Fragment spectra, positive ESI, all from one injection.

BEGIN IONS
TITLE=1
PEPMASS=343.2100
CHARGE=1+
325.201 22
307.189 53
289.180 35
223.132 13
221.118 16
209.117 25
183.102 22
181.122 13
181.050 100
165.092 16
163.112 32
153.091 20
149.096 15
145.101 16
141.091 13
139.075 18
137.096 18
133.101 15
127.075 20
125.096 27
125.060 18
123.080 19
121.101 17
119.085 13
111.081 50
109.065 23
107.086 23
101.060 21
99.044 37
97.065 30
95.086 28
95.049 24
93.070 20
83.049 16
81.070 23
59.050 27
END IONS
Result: Likely formula C18H30O6 ([M+H]+, ion C18H31O6+). A better scan would help confirm this. Estimated probability 0.75. Observed at 178 s.
Fragment ions: m/z 325.201 C18H29O5+ (loss of H2O); m/z 307.189 C18H27O4+ (loss of 2 H2O); m/z 289.180 C18H25O3+ (loss of 3 H2O); m/z 223.132 C13H19O3+ (loss of C5H12O3); m/z 209.117 C12H17O3+ (loss of C6H14O3); m/z 183.102 C10H15O3+ (loss of C8H16O3); m/z 181.122 C11H17O2+ (loss of C7H14O4); m/z 181.050 C9H9O4+ (loss of C9H22O2); m/z 165.092 C10H13O2+ (loss of C8H18O4); m/z 163.112 C11H15O+ (loss of C7H16O5); m/z 153.091 C9H13O2+ (loss of C9H18O4); m/z 149.096 C10H13O+ (loss of C8H18O5); m/z 145.101 C11H13+ (loss of C7H18O6); m/z 141.091 C8H13O2+; m/z 139.075 C8H11O2+; m/z 137.096 C9H13O+; m/z 127.075 C7H11O2+; m/z 125.060 C7H9O2+; m/z 119.085 C9H11+; m/z 111.081 C7H11O+; m/z 109.065 C7H9O+; m/z 107.086 C8H11+; m/z 101.060 C5H9O2+; m/z 99.044 C5H7O2+; m/z 97.065 C6H9O+; m/z 95.086 C7H11+; m/z 95.049 C6H7O+; m/z 93.070 C7H9+; m/z 83.049 C5H7O+; m/z 81.070 C6H9+; m/z 59.050 C3H7O+

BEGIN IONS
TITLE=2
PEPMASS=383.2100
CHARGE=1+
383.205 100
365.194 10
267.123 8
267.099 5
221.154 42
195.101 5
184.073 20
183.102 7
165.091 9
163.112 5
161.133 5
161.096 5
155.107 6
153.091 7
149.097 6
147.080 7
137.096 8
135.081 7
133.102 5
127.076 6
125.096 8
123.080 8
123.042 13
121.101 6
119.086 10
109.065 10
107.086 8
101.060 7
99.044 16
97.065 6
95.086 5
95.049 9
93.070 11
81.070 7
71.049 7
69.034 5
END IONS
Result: Fragments with one fitting formula: 163.112 C11H15O+, 161.133 C12H17+, 155.107 C9H15O2+, 149.097 C10H13O+, 127.076 C7H11O2+, 119.086 C9H11+, 107.086 C8H11+, 101.060 C5H9O2+, 95.086 C7H11+, 93.070 C7H9+, 81.070 C6H9+, 71.049 C4H7O+, 69.034 C4H5O+. Tentative formulas, best first: C17H35O7S+ 0.18. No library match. Observed at 179 s.

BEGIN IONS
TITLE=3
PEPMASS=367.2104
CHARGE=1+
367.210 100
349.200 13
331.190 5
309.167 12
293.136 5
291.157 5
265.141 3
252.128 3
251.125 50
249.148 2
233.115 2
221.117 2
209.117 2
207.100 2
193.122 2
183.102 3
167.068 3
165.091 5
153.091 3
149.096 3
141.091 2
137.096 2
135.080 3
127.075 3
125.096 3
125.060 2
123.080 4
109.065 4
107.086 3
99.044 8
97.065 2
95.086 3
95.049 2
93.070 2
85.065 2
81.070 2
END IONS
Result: Likely formula C18H32O6 ([M+Na]+, ion C18H32NaO6+). This ion alone may not settle the call. Estimated probability 0.75. Observed at 180 s.
Fragment ions: m/z 367.210 C18H32NaO6+ (precursor); m/z 349.200 C18H30NaO5+ (loss of H2O); m/z 309.167 C15H26NaO5+ (loss of C3H6O); m/z 293.136 C14H22NaO5+ (loss of C4H10O); m/z 291.157 C15H24NaO4+ (loss of C3H8O2); m/z 265.141 C13H22NaO4+ (loss of C5H10O2); m/z 251.125 C12H20NaO4+ (loss of C6H12O2); m/z 233.115 C12H18NaO3+ (loss of C6H14O3); m/z 183.102 C10H15O3+ (loss of C8H17NaO3); m/z 167.068 C7H12NaO3+; m/z 165.091 C10H13O2+; m/z 153.091 C9H13O2+; m/z 149.096 C10H13O+; m/z 135.080 C9H11O+; m/z 127.075 C7H11O2+; m/z 109.065 C7H9O+; m/z 107.086 C8H11+; m/z 99.044 C5H7O2+; m/z 95.086 C7H11+; m/z 95.049 C6H7O+; m/z 93.070 C7H9+; m/z 85.065 C5H9O+

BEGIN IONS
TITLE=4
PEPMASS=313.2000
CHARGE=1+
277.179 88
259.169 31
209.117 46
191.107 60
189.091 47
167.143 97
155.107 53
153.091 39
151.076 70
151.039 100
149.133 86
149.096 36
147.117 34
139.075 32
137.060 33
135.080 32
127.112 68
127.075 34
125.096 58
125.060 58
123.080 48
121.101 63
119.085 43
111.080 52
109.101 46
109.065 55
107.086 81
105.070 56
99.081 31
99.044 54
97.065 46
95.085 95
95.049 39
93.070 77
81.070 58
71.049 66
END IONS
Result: Likely formula C17H28O5 ([M+H]+, ion C17H29O5+). Estimated probability 0.78. Observed at 180 s.
Fragment ions: m/z 277.179 C17H25O3+ (loss of 2 H2O); m/z 259.169 C17H23O2+ (loss of 3 H2O); m/z 209.117 C12H17O3+ (loss of C5H12O2); m/z 167.143 C11H19O+ (loss of C6H10O4); m/z 155.107 C9H15O2+ (loss of C8H14O3); m/z 153.091 C9H13O2+ (loss of C8H16O3); m/z 151.076 C9H11O2+ (loss of C8H18O3); m/z 151.039 C8H7O3+ (loss of C9H22O2); m/z 149.133 C11H17+ (loss of C6H12O5); m/z 149.096 C10H13O+ (loss of C7H16O4); m/z 147.117 C11H15+ (loss of C6H14O5); m/z 139.075 C8H11O2+ (loss of C9H18O3); m/z 137.060 C8H9O2+ (loss of C9H20O3); m/z 135.080 C9H11O+ (loss of C8H18O4); m/z 127.112 C8H15O+ (loss of C9H14O4); m/z 127.075 C7H11O2+ (loss of C10H18O3); m/z 125.060 C7H9O2+ (loss of C10H20O3); m/z 119.085 C9H11+ (loss of C8H18O5); m/z 111.080 C7H11O+; m/z 109.101 C8H13+; m/z 109.065 C7H9O+; m/z 107.086 C8H11+; m/z 105.070 C8H9+; m/z 99.081 C6H11O+; m/z 99.044 C5H7O2+; m/z 97.065 C6H9O+; m/z 95.085 C7H11+; m/z 95.049 C6H7O+; m/z 93.070 C7H9+; m/z 81.070 C6H9+; m/z 71.049 C4H7O+

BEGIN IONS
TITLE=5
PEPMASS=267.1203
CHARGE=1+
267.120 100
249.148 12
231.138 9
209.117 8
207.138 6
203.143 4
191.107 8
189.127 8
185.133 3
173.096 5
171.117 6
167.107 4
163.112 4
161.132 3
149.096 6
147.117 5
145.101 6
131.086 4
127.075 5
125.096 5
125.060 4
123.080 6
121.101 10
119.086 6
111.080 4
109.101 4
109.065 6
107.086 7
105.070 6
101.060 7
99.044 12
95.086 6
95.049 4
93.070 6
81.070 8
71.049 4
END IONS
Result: Likely formula C12H20O5 ([M+Na]+, ion C12H20NaO5+). Estimated probability 0.85. Observed at 181 s.
Fragment ions: m/z 267.120 C12H20NaO5+ (precursor); m/z 209.117 C12H17O3+ (loss of H3NaO2); m/z 191.107 C12H15O2+ (loss of H5NaO3); m/z 173.096 C12H13O+ (loss of H7NaO4); m/z 167.107 C10H15O2+ (loss of C2H5NaO3); m/z 163.112 C11H15O+ (loss of CH5NaO4); m/z 149.096 C10H13O+ (loss of C2H7NaO4); m/z 147.117 C11H15+ (loss of CH5NaO5); m/z 145.101 C11H13+ (loss of CH7NaO5); m/z 131.086 C10H11+ (loss of C2H9NaO5); m/z 127.075 C7H11O2+ (loss of C5H9NaO3); m/z 125.060 C7H9O2+ (loss of C5H11NaO3); m/z 119.086 C9H11+ (loss of C3H9NaO5); m/z 111.080 C7H11O+ (loss of C5H9NaO4); m/z 109.101 C8H13+ (loss of C4H7NaO5); m/z 109.065 C7H9O+ (loss of C5H11NaO4); m/z 107.086 C8H11+ (loss of C4H9NaO5); m/z 105.070 C8H9+ (loss of C4H11NaO5); m/z 101.060 C5H9O2+ (loss of C7H11NaO3); m/z 99.044 C5H7O2+ (loss of C7H13NaO3); m/z 95.086 C7H11+ (loss of C5H9NaO5); m/z 95.049 C6H7O+ (loss of C6H13NaO4); m/z 93.070 C7H9+ (loss of C5H11NaO5); m/z 81.070 C6H9+ (loss of C6H11NaO5); m/z 71.049 C4H7O+ (loss of C8H13NaO4)

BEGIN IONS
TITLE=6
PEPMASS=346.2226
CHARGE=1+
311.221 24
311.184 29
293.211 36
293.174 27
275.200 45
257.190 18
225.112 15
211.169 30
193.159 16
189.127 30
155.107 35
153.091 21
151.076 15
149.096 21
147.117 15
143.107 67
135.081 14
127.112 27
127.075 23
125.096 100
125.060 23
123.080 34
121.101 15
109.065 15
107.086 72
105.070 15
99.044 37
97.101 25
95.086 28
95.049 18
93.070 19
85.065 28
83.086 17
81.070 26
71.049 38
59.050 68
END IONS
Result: Likely formula C17H28O6 ([M+NH4]+, ion C17H32NO6+). Estimated probability 0.85. Observed at 181 s.
Fragment ions: m/z 311.184 C17H27O5+ (loss of H2O + NH3); m/z 293.174 C17H25O4+ (loss of 2 H2O + NH3); m/z 211.169 C13H23O2+ (loss of C4H9NO4); m/z 193.159 C13H21O+ (loss of C4H11NO5); m/z 189.127 C13H17O+ (loss of C4H15NO5); m/z 155.107 C9H15O2+ (loss of C8H17NO4); m/z 153.091 C9H13O2+ (loss of C8H19NO4); m/z 151.076 C9H11O2+ (loss of C8H21NO4); m/z 149.096 C10H13O+ (loss of C7H19NO5); m/z 147.117 C11H15+ (loss of C6H17NO6); m/z 143.107 C8H15O2+; m/z 135.081 C9H11O+; m/z 127.112 C8H15O+; m/z 127.075 C7H11O2+; m/z 125.060 C7H9O2+; m/z 109.065 C7H9O+; m/z 107.086 C8H11+; m/z 105.070 C8H9+; m/z 99.044 C5H7O2+; m/z 97.101 C7H13+; m/z 95.086 C7H11+; m/z 95.049 C6H7O+; m/z 93.070 C7H9+; m/z 85.065 C5H9O+; m/z 83.086 C6H11+; m/z 81.070 C6H9+; m/z 71.049 C4H7O+; m/z 59.050 C3H7O+

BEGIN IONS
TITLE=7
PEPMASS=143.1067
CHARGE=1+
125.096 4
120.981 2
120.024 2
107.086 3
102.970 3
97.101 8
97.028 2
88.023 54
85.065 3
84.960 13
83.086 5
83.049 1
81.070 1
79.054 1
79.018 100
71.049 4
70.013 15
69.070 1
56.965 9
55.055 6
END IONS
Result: Likely formula C8H14O2 ([M+H]+, ion C8H15O2+). Some main peaks are unassigned, so the spectrum may be mixed. Observed at 181 s.

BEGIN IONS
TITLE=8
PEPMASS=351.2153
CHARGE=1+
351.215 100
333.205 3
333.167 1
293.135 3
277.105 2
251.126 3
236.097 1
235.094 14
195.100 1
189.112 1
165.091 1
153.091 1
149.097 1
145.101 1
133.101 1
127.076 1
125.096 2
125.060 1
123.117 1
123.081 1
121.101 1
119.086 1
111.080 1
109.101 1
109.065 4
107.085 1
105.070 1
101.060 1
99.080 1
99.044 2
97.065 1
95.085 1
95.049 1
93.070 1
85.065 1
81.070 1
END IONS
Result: Ion formula probably C18H32NaO5+. Estimated probability 0.61. Observed at 183 s.
Fragment ions: m/z 351.215 C18H32NaO5+ (precursor); m/z 333.205 C18H30NaO4+ (loss of H2O); m/z 293.135 C14H22NaO5+ (loss of C4H10); m/z 251.126 C12H20NaO4+ (loss of C6H12O); m/z 235.094 C11H16NaO4+ (loss of C7H16O); m/z 195.100 C9H16NaO3+ (loss of C9H16O2); m/z 189.112 C9H17O4+ (loss of C9H15NaO); m/z 165.091 C10H13O2+ (loss of C8H19NaO3); m/z 153.091 C9H13O2+ (loss of C9H19NaO3); m/z 149.097 C10H13O+; m/z 145.101 C11H13+; m/z 127.076 C7H11O2+; m/z 125.060 C7H9O2+; m/z 123.117 C9H15+; m/z 119.086 C9H11+; m/z 111.080 C7H11O+; m/z 109.101 C8H13+; m/z 109.065 C7H9O+; m/z 107.085 C8H11+; m/z 105.070 C8H9+; m/z 101.060 C5H9O2+; m/z 99.080 C6H11O+; m/z 99.044 C5H7O2+; m/z 97.065 C6H9O+; m/z 95.085 C7H11+; m/z 95.049 C6H7O+; m/z 93.070 C7H9+; m/z 85.065 C5H9O+; m/z 81.070 C6H9+

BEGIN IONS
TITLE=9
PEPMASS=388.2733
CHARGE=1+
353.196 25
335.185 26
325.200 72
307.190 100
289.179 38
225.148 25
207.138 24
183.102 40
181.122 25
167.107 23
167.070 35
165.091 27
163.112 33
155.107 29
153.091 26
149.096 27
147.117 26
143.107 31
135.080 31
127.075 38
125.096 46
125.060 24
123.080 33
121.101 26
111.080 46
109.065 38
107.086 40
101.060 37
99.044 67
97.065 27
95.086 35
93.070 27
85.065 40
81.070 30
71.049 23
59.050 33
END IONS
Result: Fragments with one fitting formula: 147.117 C11H15+, 125.060 C7H9O2+, 107.086 C8H11+, 95.086 C7H11+, 93.070 C7H9+, 81.070 C6H9+, 71.049 C4H7O+, 59.050 C3H7O+. No formula scored well. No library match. Observed at 183 s.

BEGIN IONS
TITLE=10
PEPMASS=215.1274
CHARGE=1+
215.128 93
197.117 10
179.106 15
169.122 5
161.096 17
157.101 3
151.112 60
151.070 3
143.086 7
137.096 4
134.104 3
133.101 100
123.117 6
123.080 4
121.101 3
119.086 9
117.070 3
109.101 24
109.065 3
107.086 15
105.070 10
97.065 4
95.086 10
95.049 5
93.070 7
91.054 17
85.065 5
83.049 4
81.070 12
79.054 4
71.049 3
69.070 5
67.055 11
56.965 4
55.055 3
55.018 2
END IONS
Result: A weak lead: FA 11:2;O2, C11H18O4, [M+H]+. Estimated probability 0.60. Observed at 184 s.
Fragment ions: m/z 215.128 C11H19O4+ (precursor); m/z 197.117 C11H17O3+ (loss of H2O); m/z 179.106 C11H15O2+ (loss of 2 H2O); m/z 169.122 C10H17O2+ (loss of CH2O2); m/z 161.096 C11H13O+ (loss of 3 H2O); m/z 151.112 C10H15O+ (loss of CH2O2 + H2O); m/z 143.086 C11H11+ (loss of H8O4); m/z 123.117 C9H15+ (loss of C2H4O4); m/z 119.086 C9H11+ (loss of C2H8O4); m/z 109.101 C8H13+ (loss of C3H6O4); m/z 107.086 C8H11+ (loss of C3H8O4); m/z 105.070 C8H9+ (loss of C3H10O4); m/z 95.086 C7H11+ (loss of C4H8O4); m/z 95.049 C6H7O+ (loss of C5H12O3); m/z 93.070 C7H9+ (loss of C4H10O4); m/z 91.054 C7H7+ (loss of C4H12O4); m/z 85.065 C5H9O+ (loss of C6H10O3); m/z 81.070 C6H9+ (loss of C5H10O4); m/z 69.070 C5H9+ (loss of C6H10O4); m/z 67.055 C5H7+ (loss of C6H12O4)

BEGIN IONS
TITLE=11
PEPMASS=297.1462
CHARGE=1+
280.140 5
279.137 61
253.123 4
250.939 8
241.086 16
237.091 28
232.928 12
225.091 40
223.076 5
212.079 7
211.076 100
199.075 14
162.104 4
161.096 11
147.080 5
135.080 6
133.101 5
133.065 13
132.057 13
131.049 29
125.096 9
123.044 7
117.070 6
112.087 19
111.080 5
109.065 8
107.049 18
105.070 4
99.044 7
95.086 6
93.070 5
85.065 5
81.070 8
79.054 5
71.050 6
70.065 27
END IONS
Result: Losses from the precursor: H2O to 279.137. Fragments with one fitting formula: 117.070 C9H9+, 95.086 C7H11+, 93.070 C7H9+, 81.070 C6H9+, 71.050 C4H7O+, 70.065 C4H8N+. Often a marker: 70.065 (proline immonium); isomers are possible. Tentative formulas, best first: C14H22ClN4O+ 0.10. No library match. Observed at 184 s.

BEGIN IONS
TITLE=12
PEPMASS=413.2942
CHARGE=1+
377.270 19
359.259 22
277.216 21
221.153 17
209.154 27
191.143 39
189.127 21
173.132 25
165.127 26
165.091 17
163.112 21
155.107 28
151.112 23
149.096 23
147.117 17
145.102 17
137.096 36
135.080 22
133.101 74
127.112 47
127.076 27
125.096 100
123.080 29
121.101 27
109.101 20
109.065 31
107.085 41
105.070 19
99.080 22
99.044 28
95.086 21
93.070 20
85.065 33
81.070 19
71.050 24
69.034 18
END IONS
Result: Fragments with one fitting formula: 173.132 C13H17+, 163.112 C11H15O+, 155.107 C9H15O2+, 149.096 C10H13O+, 147.117 C11H15+, 145.102 C11H13+, 109.101 C8H13+, 107.085 C8H11+, 105.070 C8H9+, 95.086 C7H11+, 93.070 C7H9+, 81.070 C6H9+, 71.050 C4H7O+, 69.034 C4H5O+. No formula scored well. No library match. Observed at 184 s.

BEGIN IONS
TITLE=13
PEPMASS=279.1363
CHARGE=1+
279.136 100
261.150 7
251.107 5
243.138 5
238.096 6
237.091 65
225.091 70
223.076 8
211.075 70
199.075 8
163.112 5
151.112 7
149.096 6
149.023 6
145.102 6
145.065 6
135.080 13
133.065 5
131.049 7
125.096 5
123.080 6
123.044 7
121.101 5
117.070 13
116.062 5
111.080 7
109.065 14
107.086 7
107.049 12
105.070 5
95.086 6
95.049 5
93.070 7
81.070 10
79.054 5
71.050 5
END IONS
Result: Fragments with one fitting formula: 145.102 C11H13+, 117.070 C9H9+, 107.086 C8H11+, 105.070 C8H9+, 95.086 C7H11+, 93.070 C7H9+, 81.070 C6H9+, 79.054 C6H7+, 71.050 C4H7O+. Tentative formulas, best first: C19H19O2+ 0.18; C11H23N2O4S+ 0.16. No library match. Observed at 185 s.

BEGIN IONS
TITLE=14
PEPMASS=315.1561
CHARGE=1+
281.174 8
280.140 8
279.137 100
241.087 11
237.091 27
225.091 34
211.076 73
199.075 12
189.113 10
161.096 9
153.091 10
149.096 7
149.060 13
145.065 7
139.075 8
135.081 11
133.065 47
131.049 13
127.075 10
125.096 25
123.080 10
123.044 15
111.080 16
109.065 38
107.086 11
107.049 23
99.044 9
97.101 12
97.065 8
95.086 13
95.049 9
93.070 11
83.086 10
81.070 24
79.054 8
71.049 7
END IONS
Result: Ion formula probably C17H24NaO4+. This ion alone may not settle the call. Estimated probability 0.89. Observed at 186 s.
Fragment ions: m/z 189.113 C9H17O4+ (loss of C8H7Na); m/z 161.096 C11H13O+ (loss of C6H11NaO3); m/z 153.091 C9H13O2+ (loss of C8H11NaO2); m/z 149.096 C10H13O+ (loss of C7H11NaO3); m/z 149.060 C9H9O2+ (loss of C8H15NaO2); m/z 145.065 C10H9O+ (loss of C7H15NaO3); m/z 139.075 C8H11O2+ (loss of C9H13NaO2); m/z 135.081 C9H11O+ (loss of C8H13NaO3); m/z 133.065 C9H9O+ (loss of C8H15NaO3); m/z 131.049 C9H7O+ (loss of C8H17NaO3); m/z 127.075 C7H11O2+ (loss of C10H13NaO2); m/z 123.044 C7H7O2+ (loss of C10H17NaO2); m/z 111.080 C7H11O+; m/z 109.065 C7H9O+; m/z 107.086 C8H11+; m/z 107.049 C7H7O+; m/z 99.044 C5H7O2+; m/z 97.101 C7H13+; m/z 97.065 C6H9O+; m/z 95.086 C7H11+; m/z 95.049 C6H7O+; m/z 93.070 C7H9+; m/z 83.086 C6H11+; m/z 81.070 C6H9+; m/z 79.054 C6H7+; m/z 71.049 C4H7O+

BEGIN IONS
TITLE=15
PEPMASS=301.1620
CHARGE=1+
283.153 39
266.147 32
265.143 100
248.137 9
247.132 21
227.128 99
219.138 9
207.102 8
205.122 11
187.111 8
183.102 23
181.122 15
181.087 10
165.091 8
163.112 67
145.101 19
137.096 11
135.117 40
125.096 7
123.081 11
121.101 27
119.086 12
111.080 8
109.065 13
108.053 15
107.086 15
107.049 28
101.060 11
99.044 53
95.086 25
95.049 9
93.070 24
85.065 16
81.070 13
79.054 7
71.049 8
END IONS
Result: Fragments with one fitting formula: 145.101 C11H13+, 135.117 C10H15+, 119.086 C9H11+, 107.086 C8H11+, 95.086 C7H11+, 95.049 C6H7O+, 93.070 C7H9+, 81.070 C6H9+, 79.054 C6H7+, 71.049 C4H7O+. No formula scored well. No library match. Observed at 188 s.

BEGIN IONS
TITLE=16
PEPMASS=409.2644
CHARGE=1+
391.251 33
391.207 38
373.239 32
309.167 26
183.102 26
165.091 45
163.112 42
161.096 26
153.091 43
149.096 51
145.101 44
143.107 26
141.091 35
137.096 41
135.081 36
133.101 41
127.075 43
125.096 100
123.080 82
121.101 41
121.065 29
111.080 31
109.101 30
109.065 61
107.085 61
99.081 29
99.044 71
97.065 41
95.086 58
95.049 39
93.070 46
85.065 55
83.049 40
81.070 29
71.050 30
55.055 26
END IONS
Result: Fragments with one fitting formula: 149.096 C10H13O+, 145.101 C11H13+, 143.107 C8H15O2+, 121.065 C8H9O+, 109.101 C8H13+, 107.085 C8H11+, 95.086 C7H11+, 93.070 C7H9+, 81.070 C6H9+, 71.050 C4H7O+, 55.055 C4H7+. No formula scored well. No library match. Observed at 188 s.

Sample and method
Source: Homo sapiens
Acquired on: Q Exactive
This injection: clinical group: healthy; material: anal region; extract: ethanol-water (9:1); method: C18 positive ESI, Q Exactive
Data set: Amerindians UrbanizationGradient
